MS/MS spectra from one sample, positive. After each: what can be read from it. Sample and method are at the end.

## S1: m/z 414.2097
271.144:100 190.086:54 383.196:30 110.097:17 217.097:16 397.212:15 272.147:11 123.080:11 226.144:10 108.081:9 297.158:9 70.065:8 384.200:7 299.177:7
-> Ion C23H29N2O5+, likely [M+H]+ of C23H28N2O5; structure open. The selected precursor is its M+1 isotope peak. (p = 0.81). RT = 14.5 min

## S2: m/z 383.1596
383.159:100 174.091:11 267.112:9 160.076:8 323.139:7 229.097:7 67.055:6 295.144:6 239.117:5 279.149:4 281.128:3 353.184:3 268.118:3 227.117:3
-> Ion C21H23N2O5+, likely [M+H]+ of C21H22N2O5; structure open. This scan alone may not settle the call. (p = 0.78). RT = 14.5 min.
Peak formulas, by exact mass: 67.055 C5H7+ | 160.076 C10H10NO+ | 174.091 C11H12NO+ | 227.117 C11H17NO4+• | 229.097 C13H13N2O2+ | 239.117 C15H15N2O+ | 267.112 C16H15N2O2+ | 279.149 C18H19N2O+ | 281.128 C17H17N2O2+ | 295.144 C18H19N2O2+ loss of C3H4O3 | 323.139 C19H19N2O3+ loss of C2H4O2 | 383.159 C21H23N2O5+ (precursor)

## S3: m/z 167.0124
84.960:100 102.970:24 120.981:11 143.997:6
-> Likely inorganic or metal-containing ion. (p = 0.80). RT = 14.5 min

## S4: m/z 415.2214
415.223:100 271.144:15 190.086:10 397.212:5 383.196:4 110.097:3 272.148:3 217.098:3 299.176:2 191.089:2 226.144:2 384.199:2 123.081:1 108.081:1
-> Tentatively CCC1CN2CCC3(C(=O)Nc4cccc(OC)c43)C2CC1C(=COC)C(=O)OC or a related isomer (C23H30N2O5, [M+H]+). (p = 0.51). RT = 14.5 min.
Peak formulas, by exact mass: 108.081 C7H10N+ | 110.097 C7H12N+ | 123.081 C8H11O+ | 190.086 C11H12NO2+ | 217.098 C12H13N2O2+ | 226.144 C12H20NO3+ | 271.144 C16H19N2O2+ | 299.176 C18H23N2O2+ | 383.196 C22H27N2O4+ loss of CH4O | 397.212 C23H29N2O4+ loss of H2O | 415.223 C23H31N2O5+ (precursor)

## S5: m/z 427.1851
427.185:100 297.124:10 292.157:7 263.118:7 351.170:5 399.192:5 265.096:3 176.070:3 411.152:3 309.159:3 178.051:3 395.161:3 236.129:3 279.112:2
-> Ion C23H27N2O6+, likely [M+H]+ of C23H26N2O6; structure open. (p = 0.85). RT = 14.5 min.
Peak formulas, by exact mass: 176.070 C10H10NO2+ | 178.051 C9H8NO3+ | 236.129 C13H18NO3+ | 263.118 C17H15N2O+ | 265.096 C16H13N2O2+ | 279.112 C17H15N2O2+ | 292.157 C19H20N2O+• | 297.124 C17H17N2O3+ | 309.159 C19H21N2O2+ | 351.170 C21H23N2O3+ loss of C2H4O3 | 395.161 C22H23N2O5+ loss of CH4O | 399.192 C22H27N2O5+ loss of CO | 427.185 C23H27N2O6+ (precursor)

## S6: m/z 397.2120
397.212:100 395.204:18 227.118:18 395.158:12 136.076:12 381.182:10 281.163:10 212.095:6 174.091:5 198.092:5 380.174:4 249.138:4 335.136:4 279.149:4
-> Ion formula probably C23H29N2O4+. (p = 0.54). RT = 14.5 min.
Peak formulas, by exact mass: 136.076 C8H10NO+ | 174.091 C11H12NO+ | 198.092 C13H12NO+ | 212.095 C13H12N2O+• | 227.118 C14H15N2O+ | 249.138 C17H17N2+ | 279.149 C18H19N2O+ | 281.163 C15H23NO4+• | 381.182 C22H25N2O4+ loss of CH4 | 397.212 C23H29N2O4+ (precursor)

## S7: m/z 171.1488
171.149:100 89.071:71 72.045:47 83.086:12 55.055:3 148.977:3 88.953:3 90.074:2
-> Ion C9H19N2O+, likely [M+H]+ of C9H18N2O; structure open. (p = 0.89). RT = 14.5 min.
Structure candidates for C9H18N2O [M+H]+, most likely first: 0.14 3-Cyclohexyl-1,1-dimethylurea, CN(C)C(=O)NC1CCCCC1 | 0.86 something else
Peak formulas, by exact mass: 55.055 C4H7+ | 72.045 C3H6NO+ loss of C6H13N | 83.086 C6H11+ loss of C3H8N2O | 89.071 C3H9N2O+ loss of C6H10 | 171.149 C9H19N2O+ (precursor)

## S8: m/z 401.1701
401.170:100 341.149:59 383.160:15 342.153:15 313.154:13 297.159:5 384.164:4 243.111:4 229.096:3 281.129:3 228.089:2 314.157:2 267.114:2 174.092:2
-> Ion C21H25N2O6+, likely [M+H]+ of C21H24N2O6; structure open. (p = 0.86). RT = 14.5 min.
Peak formulas, by exact mass: 229.096 C13H13N2O2+ | 243.111 C14H15N2O2+ | 281.129 C17H17N2O2+ | 297.159 C18H21N2O2+ | 313.154 C18H21N2O3+ loss of C3H4O3 | 341.149 C19H21N2O4+ loss of C2H4O2 | 383.160 C21H23N2O5+ loss of H2O | 401.170 C21H25N2O6+ (precursor)

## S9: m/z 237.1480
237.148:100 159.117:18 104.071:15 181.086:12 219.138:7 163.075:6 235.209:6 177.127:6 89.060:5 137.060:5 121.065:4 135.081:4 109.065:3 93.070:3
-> Ion C14H21O3+, likely [M+H]+ of C14H20O3; structure open. (p = 0.86). RT = 14.5 min.
Peak formulas, by exact mass: 93.070 C7H9+ | 109.065 C7H9O+ | 121.065 C8H9O+ | 135.081 C9H11O+ | 137.060 C8H9O2+ | 159.117 C12H15+ loss of C2H6O3 | 163.075 C10H11O2+ loss of C4H10O | 177.127 C12H17O+ loss of C2H4O2 | 181.086 C10H13O3+ loss of C4H8 | 219.138 C14H19O2+ loss of H2O | 237.148 C14H21O3+ (precursor)

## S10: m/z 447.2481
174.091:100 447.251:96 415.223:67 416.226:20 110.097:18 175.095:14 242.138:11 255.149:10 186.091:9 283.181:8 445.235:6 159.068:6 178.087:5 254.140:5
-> Ion C24H35N2O6+, likely [M+H]+ of C24H34N2O6; structure open. (p = 0.84). RT = 14.5 min.
Peak formulas, by exact mass: 110.097 C7H12N+ | 174.091 C11H12NO+ | 178.087 C10H12NO2+ | 186.091 C12H12NO+ | 242.138 C12H20NO4+ | 254.140 C13H20NO4+ | 255.149 C16H19N2O+ | 283.181 C18H23N2O+ | 415.223 C23H31N2O5+ loss of CH4O | 447.251 C24H35N2O6+ (precursor)

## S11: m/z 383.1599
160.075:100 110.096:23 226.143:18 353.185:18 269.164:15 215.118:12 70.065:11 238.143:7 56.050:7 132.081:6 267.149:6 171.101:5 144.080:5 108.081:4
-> Ion C21H23N2O5+, likely [M+H]+ of C21H22N2O5; structure open. (p = 0.85). RT = 14.5 min.
Peak formulas, by exact mass: 56.050 C3H6N+ | 70.065 C4H8N+ | 108.081 C7H10N+ | 110.096 C7H12N+ | 132.081 C9H10N+ | 144.080 C10H10N+ | 160.075 C10H10NO+ | 171.101 C9H15O3+ | 215.118 C13H15N2O+ | 267.149 C17H19N2O+ | 269.164 C17H21N2O+

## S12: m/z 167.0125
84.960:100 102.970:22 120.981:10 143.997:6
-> Likely inorganic or metal-containing ion. (p = 0.80). RT = 14.5 min

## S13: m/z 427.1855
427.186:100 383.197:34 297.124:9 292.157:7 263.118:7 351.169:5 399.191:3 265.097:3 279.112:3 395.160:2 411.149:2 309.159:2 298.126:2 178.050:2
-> Ion C23H27N2O6+, likely [M+H]+ of C23H26N2O6; structure open. (p = 0.85). RT = 14.6 min.
Peak formulas, by exact mass: 178.050 C9H8NO3+ | 263.118 C17H15N2O+ | 265.097 C16H13N2O2+ | 279.112 C17H15N2O2+ | 292.157 C19H20N2O+• | 297.124 C17H17N2O3+ | 309.159 C19H21N2O2+ | 351.169 C21H23N2O3+ loss of C2H4O3 | 383.197 C22H27N2O4+ loss of CO2 | 395.160 C22H23N2O5+ loss of CH4O | 399.191 C22H27N2O5+ loss of CO | 427.186 C23H27N2O6+ (precursor)

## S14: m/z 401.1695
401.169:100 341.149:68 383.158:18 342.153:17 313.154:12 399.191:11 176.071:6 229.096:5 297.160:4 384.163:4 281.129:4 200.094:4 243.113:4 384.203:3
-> Ion C21H25N2O6+, likely [M+H]+ of C21H24N2O6; structure open. (p = 0.83). RT = 14.6 min.
Peak formulas, by exact mass: 176.071 C10H10NO2+ | 229.096 C13H13N2O2+ | 243.113 C14H15N2O2+ | 281.129 C17H17N2O2+ | 297.160 C18H21N2O2+ | 313.154 C18H21N2O3+ loss of C3H4O3 | 341.149 C19H21N2O4+ loss of C2H4O2 | 383.158 C21H23N2O5+ loss of H2O | 401.169 C21H25N2O6+ (precursor)

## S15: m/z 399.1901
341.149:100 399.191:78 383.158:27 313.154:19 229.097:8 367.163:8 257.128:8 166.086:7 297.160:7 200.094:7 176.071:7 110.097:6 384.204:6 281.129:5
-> Ion C22H27N2O5+, likely [M+H]+ of C22H26N2O5; structure open. This scan alone may not settle the call. (p = 0.89). RT = 14.6 min.
Peak formulas, by exact mass: 110.097 C7H12N+ | 166.086 C9H12NO2+ | 176.071 C10H10NO2+ | 229.097 C13H13N2O2+ | 257.128 C15H17N2O2+ | 281.129 C17H17N2O2+ | 297.160 C18H21N2O2+ | 313.154 C18H21N2O3+ loss of C4H6O2 | 341.149 C19H21N2O4+ loss of C3H6O | 399.191 C22H27N2O5+ (precursor)

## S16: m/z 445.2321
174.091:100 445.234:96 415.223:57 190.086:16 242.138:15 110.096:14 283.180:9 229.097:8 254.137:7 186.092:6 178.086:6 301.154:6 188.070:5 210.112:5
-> Ion C24H33N2O6+, likely [M+H]+ of C24H32N2O6; structure open. (p = 0.86). RT = 14.6 min.
Peak formulas, by exact mass: 110.096 C7H12N+ | 174.091 C11H12NO+ | 178.086 C10H12NO2+ | 186.092 C12H12NO+ | 188.070 C11H10NO2+ | 190.086 C11H12NO2+ | 210.112 C11H16NO3+ | 229.097 C13H13N2O2+ | 242.138 C12H20NO4+ | 283.180 C18H23N2O+ | 301.154 C17H21N2O3+ | 415.223 C23H31N2O5+ loss of CH2O | 445.234 C24H33N2O6+ (precursor)

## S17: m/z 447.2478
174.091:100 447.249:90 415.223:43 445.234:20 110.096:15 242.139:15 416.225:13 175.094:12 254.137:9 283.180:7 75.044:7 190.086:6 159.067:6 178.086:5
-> Ion C24H35N2O6+, likely [M+H]+ of C24H34N2O6; structure open. (p = 0.84). RT = 14.6 min.
Peak formulas, by exact mass: 75.044 C3H7O2+ | 110.096 C7H12N+ | 174.091 C11H12NO+ | 178.086 C10H12NO2+ | 190.086 C11H12NO2+ | 242.139 C12H20NO4+ | 283.180 C18H23N2O+ | 415.223 C23H31N2O5+ loss of CH4O | 447.249 C24H35N2O6+ (precursor)

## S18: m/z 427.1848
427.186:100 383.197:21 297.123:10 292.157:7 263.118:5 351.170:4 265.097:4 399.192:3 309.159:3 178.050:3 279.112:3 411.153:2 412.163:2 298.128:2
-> Ion C23H27N2O6+, likely [M+H]+ of C23H26N2O6; structure open. (p = 0.85). RT = 14.6 min.
Peak formulas, by exact mass: 178.050 C9H8NO3+ | 263.118 C17H15N2O+ | 265.097 C16H13N2O2+ | 279.112 C17H15N2O2+ | 292.157 C19H20N2O+• | 297.123 C17H17N2O3+ | 309.159 C19H21N2O2+ | 351.170 C21H23N2O3+ loss of C2H4O3 | 383.197 C22H27N2O4+ loss of CO2 | 399.192 C22H27N2O5+ loss of CO | 411.153 C22H23N2O6+ loss of CH4 | 412.163 C22H24N2O6+• | 427.186 C23H27N2O6+ (precursor)

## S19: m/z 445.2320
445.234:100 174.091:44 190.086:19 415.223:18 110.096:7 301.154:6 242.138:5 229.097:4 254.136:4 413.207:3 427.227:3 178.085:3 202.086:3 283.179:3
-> Ion C24H33N2O6+, likely [M+H]+ of C24H32N2O6; structure open. (p = 0.86). RT = 14.6 min.
Peak formulas, by exact mass: 110.096 C7H12N+ | 174.091 C11H12NO+ | 190.086 C11H12NO2+ | 202.086 C12H12NO2+ | 229.097 C13H13N2O2+ | 242.138 C12H20NO4+ | 283.179 C18H23N2O+ | 301.154 C17H21N2O3+ | 413.207 C23H29N2O5+ loss of CH4O | 415.223 C23H31N2O5+ loss of CH2O | 445.234 C24H33N2O6+ (precursor)

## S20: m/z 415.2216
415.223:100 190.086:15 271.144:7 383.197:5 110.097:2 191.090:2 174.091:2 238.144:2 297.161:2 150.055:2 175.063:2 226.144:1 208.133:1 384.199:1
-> Tentatively CCC1CN2CCC3(C(=O)Nc4cccc(OC)c43)C2CC1C(=COC)C(=O)OC or a related isomer (C23H30N2O5, [M+H]+). (p = 0.50). RT = 14.7 min.
Peak formulas, by exact mass: 110.097 C7H12N+ | 150.055 C8H8NO2+ | 174.091 C11H12NO+ | 175.063 C10H9NO2+• | 190.086 C11H12NO2+ | 208.133 C12H18NO2+ | 226.144 C12H20NO3+ | 238.144 C13H20NO3+ | 271.144 C16H19N2O2+ | 297.161 C18H21N2O2+ | 383.197 C22H27N2O4+ loss of CH4O | 415.223 C23H31N2O5+ (precursor)

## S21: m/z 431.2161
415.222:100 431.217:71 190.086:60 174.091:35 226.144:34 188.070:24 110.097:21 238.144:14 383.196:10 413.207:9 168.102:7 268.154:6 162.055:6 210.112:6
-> Ion C23H31N2O6+, likely [M+H]+ of C23H30N2O6; structure open. (p = 0.97). RT = 14.7 min.
Structure candidates for C23H30N2O6 [M+H]+, most likely first: 0.11 CCC1CN2CCC3(OO)C(=Nc4cccc(OC)c43)C2CC1C(=COC)C(=O)OC | 0.89 something else
Peak formulas, by exact mass: 110.097 C7H12N+ | 162.055 C9H8NO2+ | 168.102 C9H14NO2+ | 174.091 C11H12NO+ | 188.070 C11H10NO2+ | 190.086 C11H12NO2+ | 210.112 C11H16NO3+ | 226.144 C12H20NO3+ | 238.144 C13H20NO3+ | 268.154 C14H22NO4+ | 383.196 C22H27N2O4+ loss of CH4O2 | 413.207 C23H29N2O5+ loss of H2O | 431.217 C23H31N2O6+ (precursor)

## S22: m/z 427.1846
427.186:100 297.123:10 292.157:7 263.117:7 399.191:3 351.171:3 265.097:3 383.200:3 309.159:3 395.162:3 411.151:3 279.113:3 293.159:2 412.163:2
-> Ion C23H27N2O6+, likely [M+H]+ of C23H26N2O6; structure open. (p = 0.86). RT = 14.7 min.
Peak formulas, by exact mass: 263.117 C17H15N2O+ | 265.097 C16H13N2O2+ | 279.113 C17H15N2O2+ | 292.157 C19H20N2O+• | 297.123 C17H17N2O3+ | 309.159 C19H21N2O2+ | 351.171 C21H23N2O3+ loss of C2H4O3 | 395.162 C22H23N2O5+ loss of CH4O | 399.191 C22H27N2O5+ loss of CO | 412.163 C22H24N2O6+• | 427.186 C23H27N2O6+ (precursor)

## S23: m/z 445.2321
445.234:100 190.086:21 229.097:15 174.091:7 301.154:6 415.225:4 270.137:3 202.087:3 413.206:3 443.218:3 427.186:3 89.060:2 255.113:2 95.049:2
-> Ion C24H33N2O6+, likely [M+H]+ of C24H32N2O6; structure open. (p = 0.86). RT = 14.7 min.
Peak formulas, by exact mass: 95.049 C6H7O+ | 174.091 C11H12NO+ | 190.086 C11H12NO2+ | 202.087 C12H12NO2+ | 229.097 C13H13N2O2+ | 255.113 C15H15N2O2+ | 270.137 C16H18N2O2+• | 301.154 C17H21N2O3+ | 413.206 C23H29N2O5+ loss of CH4O | 415.225 C23H31N2O5+ loss of CH2O | 445.234 C24H33N2O6+ (precursor)

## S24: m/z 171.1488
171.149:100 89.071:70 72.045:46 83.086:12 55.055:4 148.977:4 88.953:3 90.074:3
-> Ion C9H19N2O+, likely [M+H]+ of C9H18N2O; structure open. (p = 0.89). RT = 14.7 min.
Structure candidates for C9H18N2O [M+H]+, most likely first: 0.14 3-Cyclohexyl-1,1-dimethylurea, CN(C)C(=O)NC1CCCCC1 | 0.86 something else
Peak formulas, by exact mass: 55.055 C4H7+ | 72.045 C3H6NO+ loss of C6H13N | 83.086 C6H11+ loss of C3H8N2O | 89.071 C3H9N2O+ loss of C6H10 | 171.149 C9H19N2O+ (precursor)

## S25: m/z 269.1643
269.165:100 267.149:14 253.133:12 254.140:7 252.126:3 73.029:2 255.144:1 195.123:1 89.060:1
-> Composition C17H21N2O+; not identified further. RT = 14.7 min

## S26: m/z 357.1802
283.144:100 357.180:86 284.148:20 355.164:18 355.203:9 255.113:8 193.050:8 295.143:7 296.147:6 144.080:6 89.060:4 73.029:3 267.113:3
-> Ranked ion formulas (unconfirmed): C20H25N2O4+ (73% of fragment height). Low-mass fragments fit 144.080 C10H10N+. RT = 14.7 min

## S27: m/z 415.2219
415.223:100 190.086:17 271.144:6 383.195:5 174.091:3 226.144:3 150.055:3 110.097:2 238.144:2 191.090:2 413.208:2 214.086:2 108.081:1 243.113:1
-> Tentatively CCC1CN2CCC3(C(=O)Nc4cccc(OC)c43)C2CC1C(=COC)C(=O)OC or a related isomer (C23H30N2O5, [M+H]+). (p = 0.50). RT = 14.7 min.
Peak formulas, by exact mass: 108.081 C7H10N+ | 110.097 C7H12N+ | 150.055 C8H8NO2+ | 174.091 C11H12NO+ | 190.086 C11H12NO2+ | 214.086 C13H12NO2+ | 226.144 C12H20NO3+ | 238.144 C13H20NO3+ | 243.113 C14H15N2O2+ | 271.144 C16H19N2O2+ | 383.195 C22H27N2O4+ loss of CH4O | 415.223 C23H31N2O5+ (precursor)

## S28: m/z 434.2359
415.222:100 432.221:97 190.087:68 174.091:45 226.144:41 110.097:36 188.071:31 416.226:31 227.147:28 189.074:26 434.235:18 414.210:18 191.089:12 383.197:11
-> Ion C23H33N2O6+, likely [M+H]+ of C23H32N2O6; structure open. The selected precursor is its M+1 isotope peak. (p = 0.91). RT = 14.7 min

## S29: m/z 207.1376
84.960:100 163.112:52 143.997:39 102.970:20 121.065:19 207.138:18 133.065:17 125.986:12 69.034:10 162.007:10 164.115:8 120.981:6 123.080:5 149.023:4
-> Ion C13H19O2+, likely [M+H]+ of C13H18O2; structure open. Much of the strong signal is not assigned to this ion. RT = 14.7 min

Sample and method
Organism or sample type: Mitragyna speciosa
Acquired on: Q Exactive Plus
Sample: material: leaf; strain: red vein; method: positive mode, Q Exactive Plus
Study: Mitragyna speciosa alkaloid fraction from MeOH crude extract
Accession: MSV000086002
